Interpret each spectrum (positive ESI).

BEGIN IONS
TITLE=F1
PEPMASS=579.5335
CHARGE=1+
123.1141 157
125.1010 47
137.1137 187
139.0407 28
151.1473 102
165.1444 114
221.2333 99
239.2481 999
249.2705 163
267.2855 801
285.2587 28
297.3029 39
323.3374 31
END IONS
The ion is C37H71O4+. A better scan would help confirm this. Retention time: 1447 s.

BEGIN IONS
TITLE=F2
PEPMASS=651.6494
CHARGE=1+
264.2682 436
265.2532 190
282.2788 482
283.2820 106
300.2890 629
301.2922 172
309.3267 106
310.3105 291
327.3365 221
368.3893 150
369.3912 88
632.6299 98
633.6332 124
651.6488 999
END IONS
Reads as inorganic or metal-containing ion. A better scan would help confirm this. Retention time: 1435 s.

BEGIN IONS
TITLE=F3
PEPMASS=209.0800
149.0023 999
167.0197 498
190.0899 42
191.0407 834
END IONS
The ion is C11H13O4+. A better scan would help confirm this. Much of the strong signal is not assigned to this ion. Retention time: 1457 s.

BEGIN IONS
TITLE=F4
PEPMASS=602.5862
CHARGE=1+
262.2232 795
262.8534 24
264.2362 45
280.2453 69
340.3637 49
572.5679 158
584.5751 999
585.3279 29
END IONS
Tentatively the lipid Cer 40:2;O2 (C40H77NO3, [M+H-H2O]+). A better scan would help confirm this. Retention time: 1418 s.
Peak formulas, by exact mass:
584.5751 = C40H74NO+ (loss of H2O)

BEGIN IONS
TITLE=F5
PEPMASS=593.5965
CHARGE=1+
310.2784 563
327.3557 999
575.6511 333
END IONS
Tentative composition C38H77N2O2+. A better scan would help confirm this. Much of the strong signal is not assigned to this ion. Retention time: 1432 s.

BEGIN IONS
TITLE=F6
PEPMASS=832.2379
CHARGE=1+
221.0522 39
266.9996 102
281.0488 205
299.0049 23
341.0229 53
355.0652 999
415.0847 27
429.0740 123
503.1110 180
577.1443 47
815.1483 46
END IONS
Reads as siloxane background ion. Retention time: 1413 s.

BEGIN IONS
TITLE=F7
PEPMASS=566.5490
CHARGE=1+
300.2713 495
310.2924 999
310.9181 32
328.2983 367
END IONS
Tentative composition C36H72NO3+. A better scan would help confirm this. Much of the strong signal is not assigned to this ion. Retention time: 1404 s.

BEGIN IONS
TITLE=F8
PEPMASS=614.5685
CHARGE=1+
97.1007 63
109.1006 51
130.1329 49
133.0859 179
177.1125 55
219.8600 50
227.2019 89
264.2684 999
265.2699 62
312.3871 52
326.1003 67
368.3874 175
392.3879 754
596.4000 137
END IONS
Tentative composition C37H76NO5+. Retention time: 1452 s.
Peak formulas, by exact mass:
97.1007 = C7H13+
109.1006 = C8H13+
264.2684 = C18H34N+
368.3874 = C24H50NO+

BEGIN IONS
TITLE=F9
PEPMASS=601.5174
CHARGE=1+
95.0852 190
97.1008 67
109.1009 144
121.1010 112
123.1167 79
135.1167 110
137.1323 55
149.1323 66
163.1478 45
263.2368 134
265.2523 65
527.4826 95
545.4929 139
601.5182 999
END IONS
Tentative composition C39H69O4+. Retention time: 1347 s.
Peak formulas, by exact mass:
95.0852 = C7H11+
97.1008 = C7H13+
109.1009 = C8H13+
121.1010 = C9H13+
123.1167 = C9H15+
135.1167 = C10H15+
137.1323 = C10H17+
149.1323 = C11H17+
163.1478 = C12H19+
263.2368 = C18H31O+
265.2523 = C18H33O+
527.4826 = C36H63O2+ (loss of C3H6O2)
545.4929 = C36H65O3+ (loss of C3H4O)
601.5182 = C39H69O4+ (precursor)

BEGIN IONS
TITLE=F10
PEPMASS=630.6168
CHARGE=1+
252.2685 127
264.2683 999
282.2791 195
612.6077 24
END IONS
Tentatively the lipid Cer 42:2;O2 (C42H81NO3, [M+H-H2O]+). Retention time: 1464 s.
Peak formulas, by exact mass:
252.2685 = C17H34N+
264.2683 = C18H34N+
282.2791 = C18H36NO+

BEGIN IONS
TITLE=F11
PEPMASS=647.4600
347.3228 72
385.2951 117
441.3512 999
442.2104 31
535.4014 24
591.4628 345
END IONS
Tentative composition C42H64O3P+. A better scan would help confirm this. Retention time: 1475 s.
Peak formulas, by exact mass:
441.3512 = C33H45+
Chance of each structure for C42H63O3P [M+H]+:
0.38 Irgafos 168, CC(C)(C)c1ccc(OP(Oc2ccc(C(C)(C)C)cc2C(C)(C)C)Oc2ccc(C(C)(C)C)cc2C(C)(C)C)c(C(C)(C)C)c1
0.62 none of these

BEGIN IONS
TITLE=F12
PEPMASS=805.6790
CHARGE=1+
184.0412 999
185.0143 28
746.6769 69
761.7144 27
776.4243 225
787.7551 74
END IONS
Tentative composition C45H94N2O7P+. A better scan would help confirm this. Retention time: 1355 s.

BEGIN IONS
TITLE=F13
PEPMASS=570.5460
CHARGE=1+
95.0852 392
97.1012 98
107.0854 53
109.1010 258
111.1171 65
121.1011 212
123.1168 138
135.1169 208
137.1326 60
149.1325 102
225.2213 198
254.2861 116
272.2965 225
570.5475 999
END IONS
Fragments with one fitting formula: 149.1325 C11H17+, 137.1326 C10H17+, 135.1169 C10H15+, 123.1168 C9H15+, 121.1011 C9H13+, 111.1171 C8H15+, 109.1010 C8H13+, 107.0854 C8H11+, 97.1012 C7H13+, 95.0852 C7H11+. No confident formula. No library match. Retention time: 1354 s.

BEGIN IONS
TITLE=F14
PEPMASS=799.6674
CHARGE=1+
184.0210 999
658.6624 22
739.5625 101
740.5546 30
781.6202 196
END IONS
Tentative composition C46H92N2O6P+. A better scan would help confirm this. Much of the strong signal is not assigned to this ion. Retention time: 1379 s.

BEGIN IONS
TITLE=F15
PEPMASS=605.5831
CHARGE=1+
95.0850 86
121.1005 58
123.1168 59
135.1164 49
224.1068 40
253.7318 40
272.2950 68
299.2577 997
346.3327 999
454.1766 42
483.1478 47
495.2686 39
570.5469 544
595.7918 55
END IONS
Reads as inorganic or metal-containing ion. A better scan would help confirm this. Retention time: 1356 s.

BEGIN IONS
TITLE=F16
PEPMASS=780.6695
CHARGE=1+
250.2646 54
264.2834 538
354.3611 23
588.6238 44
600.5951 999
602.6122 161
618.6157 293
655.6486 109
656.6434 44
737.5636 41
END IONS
Tentative composition C47H90NO7+. This ion alone may not settle the call. Retention time: 1438 s.

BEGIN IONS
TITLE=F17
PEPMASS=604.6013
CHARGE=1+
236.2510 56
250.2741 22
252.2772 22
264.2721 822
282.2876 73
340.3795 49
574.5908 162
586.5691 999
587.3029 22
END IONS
Tentatively the lipid Cer 40:1;O2 (C40H79NO3, [M+H-H2O]+). Retention time: 1465 s.
Peak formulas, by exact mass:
574.5908 = C39H76NO+ (loss of CH2O)
586.5691 = C40H74O2+•

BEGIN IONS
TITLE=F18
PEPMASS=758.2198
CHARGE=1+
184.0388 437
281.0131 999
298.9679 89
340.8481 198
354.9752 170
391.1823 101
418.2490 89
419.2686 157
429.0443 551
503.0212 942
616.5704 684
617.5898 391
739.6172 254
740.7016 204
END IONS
Reads as siloxane background ion. A better scan would help confirm this. Retention time: 1373 s.

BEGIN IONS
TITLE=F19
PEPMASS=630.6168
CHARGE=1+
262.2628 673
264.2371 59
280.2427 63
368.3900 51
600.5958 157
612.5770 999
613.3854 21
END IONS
Tentative composition C42H80NO2+. A better scan would help confirm this. Much of the strong signal is not assigned to this ion. Retention time: 1472 s.

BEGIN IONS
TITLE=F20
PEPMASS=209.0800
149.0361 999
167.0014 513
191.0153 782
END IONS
Reads as calcium adduct ion (CaC5H17N2O4+). A better scan would help confirm this. Retention time: 1428 s.

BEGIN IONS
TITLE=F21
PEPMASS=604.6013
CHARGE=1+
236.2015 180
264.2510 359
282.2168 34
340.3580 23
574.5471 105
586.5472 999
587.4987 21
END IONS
The ion is C40H78NO2+. A better scan would help confirm this. Much of the strong signal is not assigned to this ion. Retention time: 1477 s.

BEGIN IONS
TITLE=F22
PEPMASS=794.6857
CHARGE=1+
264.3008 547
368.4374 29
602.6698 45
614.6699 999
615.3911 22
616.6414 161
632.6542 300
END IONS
The ion is C48H92NO7+. A better scan would help confirm this. Retention time: 1461 s.

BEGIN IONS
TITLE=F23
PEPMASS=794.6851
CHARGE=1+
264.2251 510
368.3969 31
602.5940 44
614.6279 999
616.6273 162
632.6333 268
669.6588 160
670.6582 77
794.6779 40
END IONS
The ion is C48H92NO7+. A better scan would help confirm this. Retention time: 1471 s.

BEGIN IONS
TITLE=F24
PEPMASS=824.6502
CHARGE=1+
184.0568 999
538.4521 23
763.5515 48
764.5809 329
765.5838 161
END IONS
Tentative composition C48H91NO7P+. A better scan would help confirm this. Retention time: 1372 s.

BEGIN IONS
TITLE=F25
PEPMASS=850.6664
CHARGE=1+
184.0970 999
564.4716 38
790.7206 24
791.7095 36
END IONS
Tentatively the lipid PC 42:3 (C50H94NO8P, [M+H-H2O]+). A better scan would help confirm this. Retention time: 1370 s.
Peak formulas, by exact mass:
184.0970 = C9H14NO3+

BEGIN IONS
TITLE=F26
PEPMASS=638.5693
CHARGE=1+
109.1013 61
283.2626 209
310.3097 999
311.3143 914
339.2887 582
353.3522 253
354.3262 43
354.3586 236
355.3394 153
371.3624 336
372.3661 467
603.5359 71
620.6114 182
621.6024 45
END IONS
Tentative composition C39H76NO5+. Retention time: 1399 s.

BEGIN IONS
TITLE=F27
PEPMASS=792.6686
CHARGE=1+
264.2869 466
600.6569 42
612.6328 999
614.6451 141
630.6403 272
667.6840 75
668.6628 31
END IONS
The ion is C48H90NO7+. A better scan would help confirm this. Retention time: 1406 s.

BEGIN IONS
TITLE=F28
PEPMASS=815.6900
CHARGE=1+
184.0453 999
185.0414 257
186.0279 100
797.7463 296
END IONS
Tentative composition C47H94N2O6P+. The selected precursor is its M+2 isotope peak. Retention time: 1401 s.

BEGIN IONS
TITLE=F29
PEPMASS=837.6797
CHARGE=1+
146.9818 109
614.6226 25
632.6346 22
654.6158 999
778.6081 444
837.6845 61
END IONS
Probably SM 42:1;O2, C47H95N2O6P, as [M+Na]+. Retention time: 1459 s.
Peak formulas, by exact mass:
146.9818 = C2H5NaO4P+
778.6081 = C44H86NNaO6P+ (loss of C3H9N)
837.6845 = C47H95N2NaO6P+ (precursor)

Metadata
Species: Homo sapiens
Instrument: LTQ Velos ETD
Material: blood plasma
Clinical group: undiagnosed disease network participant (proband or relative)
Method: LC-MS/MS lipidomics, positive mode
Dataset: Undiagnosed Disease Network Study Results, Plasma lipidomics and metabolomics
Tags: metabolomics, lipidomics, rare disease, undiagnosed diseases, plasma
